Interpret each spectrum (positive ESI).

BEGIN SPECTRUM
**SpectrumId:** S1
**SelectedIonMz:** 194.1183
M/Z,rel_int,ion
58.0655,0.32,C3H8N+
82.9330,0.05,
91.0667,0.06,
107.0492,0.20,C7H7O+
135.0444,0.97,C8H7O2+
159.8421,0.06,
170.9729,0.10,
194.1178,1.00,precursor
END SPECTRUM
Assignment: Tentatively (4-carboxyphenyl)methyl-trimethylazanium, C[N+](C)(C)Cc1ccc(C(=O)O)cc1 (C11H16NO2, [M]+). Estimated probability 0.57. Retention time: 337 s.
Structure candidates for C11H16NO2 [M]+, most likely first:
  57% (4-carboxyphenyl)methyl-trimethylazanium, C[N+](C)(C)Cc1ccc(C(=O)O)cc1
  6% (3-carboxyphenyl)methyl-trimethylazanium, C[N+](C)(C)Cc1cccc(C(=O)O)c1
  37% not listed

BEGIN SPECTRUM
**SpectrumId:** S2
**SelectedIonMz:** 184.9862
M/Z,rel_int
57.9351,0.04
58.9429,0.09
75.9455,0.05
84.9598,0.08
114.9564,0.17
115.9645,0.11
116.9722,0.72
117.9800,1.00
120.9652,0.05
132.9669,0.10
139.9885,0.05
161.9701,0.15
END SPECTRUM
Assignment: Likely inorganic or metal-containing ion. Estimated probability 0.80. Retention time: 338 s.

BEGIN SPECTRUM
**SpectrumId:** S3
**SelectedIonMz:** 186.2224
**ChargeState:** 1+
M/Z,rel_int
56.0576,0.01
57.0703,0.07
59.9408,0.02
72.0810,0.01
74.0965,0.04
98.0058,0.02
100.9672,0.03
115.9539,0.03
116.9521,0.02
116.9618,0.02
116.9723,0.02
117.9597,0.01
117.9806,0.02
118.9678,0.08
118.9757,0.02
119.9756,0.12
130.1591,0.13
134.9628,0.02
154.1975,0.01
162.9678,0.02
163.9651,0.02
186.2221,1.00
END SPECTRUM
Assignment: Composition C12H28N+; not identified further. Retention time: 351 s.

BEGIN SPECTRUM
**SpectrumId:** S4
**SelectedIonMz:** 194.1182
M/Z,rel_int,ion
58.0654,0.30,C3H8N+
63.9182,0.06,
101.0592,0.06,C5H9O2+
107.0496,0.17,C7H7O+
135.0443,1.00,C8H7O2+
168.0795,0.07,
194.1182,0.95,precursor
END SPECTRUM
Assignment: Tentatively (4-carboxyphenyl)methyl-trimethylazanium, C[N+](C)(C)Cc1ccc(C(=O)O)cc1 (C11H16NO2, [M]+). Estimated probability 0.57. Retention time: 361 s.
Structure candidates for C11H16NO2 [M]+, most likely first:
  57% (4-carboxyphenyl)methyl-trimethylazanium, C[N+](C)(C)Cc1ccc(C(=O)O)cc1
  6% (3-carboxyphenyl)methyl-trimethylazanium, C[N+](C)(C)Cc1cccc(C(=O)O)c1
  37% not listed

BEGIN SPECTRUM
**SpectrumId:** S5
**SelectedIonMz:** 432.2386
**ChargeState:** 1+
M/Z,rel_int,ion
69.0336,0.09,C4H5O+
93.0699,0.11,C7H9+
105.0701,1.00,C8H9+
121.0651,0.29,C8H9O+
147.0658,0.04,C6H11O4+
267.1234,0.06,C14H19O5+
387.1827,0.06,C22H27O6+
END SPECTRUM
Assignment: Best ion formula, uncertain: C24H34NO6+. Estimated probability 0.85. Retention time: 361 s.

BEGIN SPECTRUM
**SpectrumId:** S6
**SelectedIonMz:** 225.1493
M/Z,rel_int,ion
55.0546,0.03,C4H7+
57.0702,0.06,C4H9+
58.0655,0.08,
60.0810,0.02,
61.0400,0.06,
69.0700,0.03,C5H9+
79.0544,0.12,C6H7+
80.0575,0.03,
81.0699,0.05,C6H9+
83.0858,0.04,C6H11+
91.0629,0.02,
92.0577,0.03,
93.0700,0.25,C7H9+
94.0736,0.15,
95.0489,0.03,C6H7O+
95.0856,0.03,C7H11+
100.1121,0.15,
105.0448,0.03,
109.1015,0.02,C8H13+
119.0492,0.04,C8H7O+
121.0651,0.05,C8H9O+
122.0686,0.07,
143.1182,0.04,
165.0553,0.07,
166.0582,0.11,
177.0907,0.03,C11H13O2+
210.1254,0.06,C12H18O3+•
225.1490,1.00,precursor
END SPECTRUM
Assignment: C13H21O3+; most likely C13H20O3 as [M+H]+. No structure assigned. Estimated probability 0.82. Retention time: 364 s.

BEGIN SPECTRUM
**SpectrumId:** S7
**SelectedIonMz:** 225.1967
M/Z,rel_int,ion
55.0545,0.07,C4H7+
57.0702,0.24,C4H9+
58.0656,0.11,C3H8N+
60.0811,0.06,C3H10N+
61.0400,0.18,
69.0701,0.07,C5H9+
79.0544,0.12,C6H7+
80.0578,0.07,
81.0701,0.18,C6H9+
83.0857,0.16,C6H11+
85.0645,0.07,C5H9O+
91.0545,0.11,C7H7+
92.0578,0.10,
93.0702,0.33,C7H9+
94.0735,0.39,
100.1123,0.34,C6H14N+
109.0651,0.10,C7H9O+
116.9723,0.12,
117.9799,0.16,
121.0654,0.08,C8H9O+
122.0685,0.13,
165.0555,0.13,
166.0582,0.27,
177.0919,0.08,
195.1024,0.10,
201.9732,0.07,
210.1266,0.14,
225.1961,1.00,precursor
END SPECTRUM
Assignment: Composition C13H25N2O+; not identified further. Likely class: Organic carbonic acids and derivatives. Estimated probability 0.94. Retention time: 365 s.

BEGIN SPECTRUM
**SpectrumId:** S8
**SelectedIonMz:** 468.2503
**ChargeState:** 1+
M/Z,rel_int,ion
62.0844,0.05,
81.0528,0.07,
91.9993,0.07,
172.0396,0.28,C10H6NO2+
190.0502,1.00,C10H8NO3+
230.9897,0.07,
277.0361,0.07,
314.2772,0.07,
367.1288,0.66,C20H19N2O5+
423.1872,0.11,
END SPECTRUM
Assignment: Best ion formula, uncertain: C26H34N3O5+. Estimated probability 0.77. Retention time: 368 s.

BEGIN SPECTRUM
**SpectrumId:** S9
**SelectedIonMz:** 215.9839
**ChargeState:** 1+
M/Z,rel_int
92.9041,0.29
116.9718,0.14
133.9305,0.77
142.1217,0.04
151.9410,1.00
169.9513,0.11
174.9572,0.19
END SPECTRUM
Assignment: Likely inorganic or metal-containing ion. Estimated probability 0.80. Retention time: 369 s.

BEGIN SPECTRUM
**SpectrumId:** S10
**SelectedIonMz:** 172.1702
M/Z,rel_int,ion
57.0702,0.12,C4H9+
60.0447,0.17,C2H6NO+
73.0478,0.04,
74.0965,0.04,C4H12N+
85.9278,0.04,
89.0707,0.06,
90.9036,0.05,
107.9506,0.04,
116.1074,0.24,C6H14NO+
130.1593,0.14,C8H20N+
148.9771,0.06,
152.0098,0.04,
164.8155,0.04,
172.1698,1.00,precursor
END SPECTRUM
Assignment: Tentatively N,N-Dibutylacetamide, CCCCN(CCCC)C(C)=O (C10H21NO, [M+H]+). Likely class: Carboxylic acids and derivatives. Estimated probability 0.63. Retention time: 370 s.
Structure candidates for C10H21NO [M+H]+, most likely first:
  63% N,N-Dibutylacetamide, CCCCN(CCCC)C(C)=O
  37% not listed

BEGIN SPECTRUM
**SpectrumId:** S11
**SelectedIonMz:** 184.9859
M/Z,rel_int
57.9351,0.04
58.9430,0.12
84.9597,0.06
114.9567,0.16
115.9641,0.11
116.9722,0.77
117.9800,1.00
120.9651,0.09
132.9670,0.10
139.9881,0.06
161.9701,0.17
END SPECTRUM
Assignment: Likely inorganic or metal-containing ion. Estimated probability 0.80. Retention time: 375 s.

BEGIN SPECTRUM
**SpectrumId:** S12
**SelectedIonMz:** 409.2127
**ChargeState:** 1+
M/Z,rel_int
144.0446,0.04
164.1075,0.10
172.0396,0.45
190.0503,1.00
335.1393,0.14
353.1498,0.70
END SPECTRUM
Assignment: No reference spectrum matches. Candidate ion formulas, none certain: C24H29N2O4+ 0.76. If right, neutral C24H28N2O4, [M+H]+. Under C24H29N2O4+: fragments: 353.1498 C20H21N2O4+, 335.1393 C20H19N2O3+, 190.0503 C10H8NO3+, 172.0396 C10H6NO2+, 164.1075 C10H14NO+, 144.0446 C9H6NO+. Precursor loses C4H8 to 353.1498. Retention time: 377 s.

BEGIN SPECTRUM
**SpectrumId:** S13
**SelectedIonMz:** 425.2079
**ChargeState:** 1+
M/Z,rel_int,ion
71.9000,0.05,
86.9338,0.04,
91.0684,0.05,
120.0447,0.21,C7H6NO+
164.1074,0.10,C10H14NO+
170.0236,0.15,
180.8061,0.05,
188.0350,0.15,C10H6NO3+
190.0499,0.13,C10H8NO3+
206.0451,1.00,C10H8NO4+
238.7864,0.05,
351.1350,0.05,C20H19N2O4+
369.1446,0.67,C20H21N2O5+
END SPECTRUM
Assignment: Best ion formula, uncertain: C24H29N2O5+. Likely class: Benzene and substituted derivatives. Estimated probability 0.76. Retention time: 379 s.

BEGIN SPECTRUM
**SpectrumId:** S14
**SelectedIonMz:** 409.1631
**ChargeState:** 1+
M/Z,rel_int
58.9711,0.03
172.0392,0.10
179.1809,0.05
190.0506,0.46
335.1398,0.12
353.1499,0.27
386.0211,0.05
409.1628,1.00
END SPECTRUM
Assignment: Composition C22H26NaO6+; not identified further. This ion alone may not settle the call. Retention time: 381 s.

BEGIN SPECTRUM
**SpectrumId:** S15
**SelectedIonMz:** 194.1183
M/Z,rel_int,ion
58.0655,0.22,C3H8N+
69.1035,0.05,
84.0693,0.05,
107.0494,0.20,C7H7O+
135.0443,0.90,C8H7O2+
137.9417,0.05,
149.0602,0.05,C9H9O2+
171.9457,0.05,
183.0978,0.06,
194.1178,1.00,precursor
END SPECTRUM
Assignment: Tentatively (4-carboxyphenyl)methyl-trimethylazanium, C[N+](C)(C)Cc1ccc(C(=O)O)cc1 (C11H16NO2, [M]+). Estimated probability 0.56. Retention time: 381 s.
Structure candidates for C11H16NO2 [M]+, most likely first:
  56% (4-carboxyphenyl)methyl-trimethylazanium, C[N+](C)(C)Cc1ccc(C(=O)O)cc1
  6% (3-carboxyphenyl)methyl-trimethylazanium, C[N+](C)(C)Cc1cccc(C(=O)O)c1
  38% not listed

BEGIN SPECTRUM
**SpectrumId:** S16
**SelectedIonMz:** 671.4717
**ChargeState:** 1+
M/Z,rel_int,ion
84.0810,0.69,C5H10N+
86.0965,0.06,C5H12N+
91.0612,0.04,
129.1026,1.00,C6H13N2O+
186.1239,0.29,C8H16N3O2+
453.3438,0.05,
548.4165,0.06,
566.4290,0.14,C30H56N5O5+
671.4716,0.41,precursor
END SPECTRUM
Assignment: C33H63N6O8+; most likely C33H62N6O8 as [M+H]+. No structure assigned. Likely class: Polypeptides. Estimated probability 0.84. Retention time: 382 s.

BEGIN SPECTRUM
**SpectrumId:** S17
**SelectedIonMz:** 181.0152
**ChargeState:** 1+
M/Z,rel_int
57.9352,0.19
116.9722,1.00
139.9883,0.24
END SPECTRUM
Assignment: Likely inorganic or metal-containing ion. Estimated probability 0.80. Retention time: 385 s.

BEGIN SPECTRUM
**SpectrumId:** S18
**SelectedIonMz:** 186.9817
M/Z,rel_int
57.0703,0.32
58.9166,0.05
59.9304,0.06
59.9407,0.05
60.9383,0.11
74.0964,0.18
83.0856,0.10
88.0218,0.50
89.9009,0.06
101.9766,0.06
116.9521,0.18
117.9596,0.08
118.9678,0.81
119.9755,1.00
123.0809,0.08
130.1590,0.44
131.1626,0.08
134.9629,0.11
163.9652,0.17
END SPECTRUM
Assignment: Likely inorganic or metal-containing ion. Estimated probability 0.80. Retention time: 385 s.

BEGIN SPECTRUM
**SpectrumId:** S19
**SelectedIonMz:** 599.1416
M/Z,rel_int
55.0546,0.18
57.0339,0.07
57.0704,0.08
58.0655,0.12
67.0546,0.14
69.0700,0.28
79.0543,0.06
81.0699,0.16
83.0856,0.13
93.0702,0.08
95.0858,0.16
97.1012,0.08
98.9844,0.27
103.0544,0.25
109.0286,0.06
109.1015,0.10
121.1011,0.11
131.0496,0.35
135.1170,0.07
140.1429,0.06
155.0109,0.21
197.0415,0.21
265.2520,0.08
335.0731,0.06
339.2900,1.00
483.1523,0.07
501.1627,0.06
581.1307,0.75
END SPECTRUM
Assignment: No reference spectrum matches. Formula: undetermined. Precursor loses H2O to 581.1307. Low-mass fragments fit 135.1170 C10H15+, 121.1011 C9H13+, 109.1015 C8H13+, 109.0286 C6H5O2+, 103.0544 C8H7+, 97.1012 C7H13+, 95.0858 C7H11+, 93.0702 C7H9+, 83.0856 C6H11+, 81.0699 C6H9+, 79.0543 C6H7+, 69.0700 C5H9+, 67.0546 C5H7+, 58.0655 C3H8N+, 57.0704 C4H9+, 57.0339 C3H5O+, 55.0546 C4H7+. Retention time: 386 s.

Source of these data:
Source: Homo sapiens
Acquired on: Q Exactive
Clinical group: cystic fibrosis
Treatment: before Trikafta
Project: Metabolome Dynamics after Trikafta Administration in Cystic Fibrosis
